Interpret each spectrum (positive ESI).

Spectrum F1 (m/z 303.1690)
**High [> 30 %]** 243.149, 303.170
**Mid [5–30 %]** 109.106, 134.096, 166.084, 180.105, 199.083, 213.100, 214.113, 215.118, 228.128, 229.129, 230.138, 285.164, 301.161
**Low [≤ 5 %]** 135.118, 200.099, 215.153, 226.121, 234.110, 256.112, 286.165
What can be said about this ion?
Tentative composition C17H23N2O3+. Estimated probability 0.53. Observed at 256 s.
Peak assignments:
  303.170 = C17H23N2O3+ (precursor)
  243.149 = C15H19N2O+ loss of C2H4O2
  226.121 = C15H16NO+ loss of C2H7NO2
  215.153 = C14H19N2+ loss of C3H4O3
  215.118 = C13H15N2O+ loss of C4H8O2
  134.096 = C9H12N+ loss of C8H11NO3

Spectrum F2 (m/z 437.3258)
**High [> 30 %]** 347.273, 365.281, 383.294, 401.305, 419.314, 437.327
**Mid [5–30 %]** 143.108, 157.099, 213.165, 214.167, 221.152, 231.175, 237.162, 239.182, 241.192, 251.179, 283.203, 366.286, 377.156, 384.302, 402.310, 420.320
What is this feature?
Composition C26H45O5+; not identified further. A better scan would help confirm this. Observed at 257 s.

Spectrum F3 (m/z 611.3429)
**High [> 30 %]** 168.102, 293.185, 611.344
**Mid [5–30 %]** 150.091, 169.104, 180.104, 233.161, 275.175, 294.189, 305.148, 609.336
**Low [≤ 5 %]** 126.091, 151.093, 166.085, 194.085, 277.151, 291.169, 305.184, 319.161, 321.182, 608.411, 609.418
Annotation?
Ion C33H47N4O7+, likely [M+H]+ of C33H46N4O7; structure open. Likely class: Tetrapyrroles and derivatives. A better scan would help confirm this. Estimated probability 0.79. Observed at 256 s.
Peak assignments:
  611.344 = C33H47N4O7+ (precursor)
  305.148 = C16H21N2O4+
  293.185 = C16H25N2O3+
  291.169 = C16H23N2O3+
  275.175 = C16H23N2O2+
  233.161 = C9H21N4O3+
  168.102 = C9H14NO2+
  150.091 = C9H12NO+

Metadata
Organism: Homo sapiens
Acquired on: maXis
Study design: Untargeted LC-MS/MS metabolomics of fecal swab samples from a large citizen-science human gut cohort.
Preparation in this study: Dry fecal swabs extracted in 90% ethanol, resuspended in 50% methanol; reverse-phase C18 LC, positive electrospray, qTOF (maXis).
Material: feces
Extract: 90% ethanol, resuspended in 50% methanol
Clinical group: healthy
Title: AmericanGut3K dataset
